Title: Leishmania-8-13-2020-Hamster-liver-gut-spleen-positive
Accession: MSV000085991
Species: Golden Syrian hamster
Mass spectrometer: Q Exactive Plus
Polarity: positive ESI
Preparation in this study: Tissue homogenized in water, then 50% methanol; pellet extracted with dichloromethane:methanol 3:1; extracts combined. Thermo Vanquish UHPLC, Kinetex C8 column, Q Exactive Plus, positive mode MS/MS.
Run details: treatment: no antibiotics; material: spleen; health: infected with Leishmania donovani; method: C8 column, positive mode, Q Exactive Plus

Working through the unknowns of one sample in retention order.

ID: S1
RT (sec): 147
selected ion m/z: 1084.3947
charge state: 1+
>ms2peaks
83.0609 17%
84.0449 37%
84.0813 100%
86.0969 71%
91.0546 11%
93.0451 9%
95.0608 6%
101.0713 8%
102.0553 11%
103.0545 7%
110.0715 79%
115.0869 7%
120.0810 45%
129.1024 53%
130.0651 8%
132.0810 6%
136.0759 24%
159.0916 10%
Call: Small ions: 159.0916 C10H11N2+, 132.0810 C9H10N+, 130.0651 C9H8N+, 120.0810 C8H10N+, 115.0869 C5H11N2O+, 110.0715 C5H8N3+, 103.0545 C8H7+, 102.0553 C4H8NO2+, 101.0713 C4H9N2O+, 95.0608 C5H7N2+, 93.0451 C5H5N2+, 91.0546 C7H7+, 86.0969 C5H12N+, 84.0813 C5H10N+, 84.0449 C4H6NO+, 83.0609 C4H7N2+. Commonly read as 120.0810 (phenylalanine immonium), 110.0715 (histidine immonium), 86.0969 (leucine or isoleucine immonium), though other structures fit.

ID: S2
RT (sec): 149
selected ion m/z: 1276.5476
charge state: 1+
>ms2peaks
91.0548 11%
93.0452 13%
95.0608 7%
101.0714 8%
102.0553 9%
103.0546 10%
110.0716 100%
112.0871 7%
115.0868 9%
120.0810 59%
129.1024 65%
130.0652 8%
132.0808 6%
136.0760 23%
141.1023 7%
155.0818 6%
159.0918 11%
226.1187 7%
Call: Small ions: 159.0918 C10H11N2+, 155.0818 C7H11N2O2+, 136.0760 C8H10NO+, 132.0808 C9H10N+, 130.0652 C9H8N+, 120.0810 C8H10N+, 115.0868 C5H11N2O+, 112.0871 C5H10N3+, 110.0716 C5H8N3+, 103.0546 C8H7+, 102.0553 C4H8NO2+, 101.0714 C4H9N2O+, 95.0608 C5H7N2+, 93.0452 C5H5N2+, 91.0548 C7H7+. Commonly read as 136.0760 (tyrosine immonium), 120.0810 (phenylalanine immonium), 110.0716 (histidine immonium), though other structures fit.

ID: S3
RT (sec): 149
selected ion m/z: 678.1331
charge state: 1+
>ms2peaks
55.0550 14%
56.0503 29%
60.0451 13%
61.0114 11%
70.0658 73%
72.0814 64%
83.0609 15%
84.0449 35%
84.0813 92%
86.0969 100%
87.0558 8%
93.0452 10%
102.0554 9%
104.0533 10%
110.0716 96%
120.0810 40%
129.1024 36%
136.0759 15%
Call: Small ions: 120.0810 C8H10N+, 110.0716 C5H8N3+, 102.0554 C4H8NO2+, 93.0452 C5H5N2+, 87.0558 C3H7N2O+, 86.0969 C5H12N+, 84.0813 C5H10N+, 84.0449 C4H6NO+, 83.0609 C4H7N2+, 72.0814 C4H10N+, 70.0658 C4H8N+, 60.0451 C2H6NO+, 56.0503 C3H6N+, 55.0550 C4H7+. Commonly read as 120.0810 (phenylalanine immonium), 110.0716 (histidine immonium), 86.0969 (leucine or isoleucine immonium), though other structures fit. Ranked ion formulas (unconfirmed): C35H24N3O12+ 0.14.
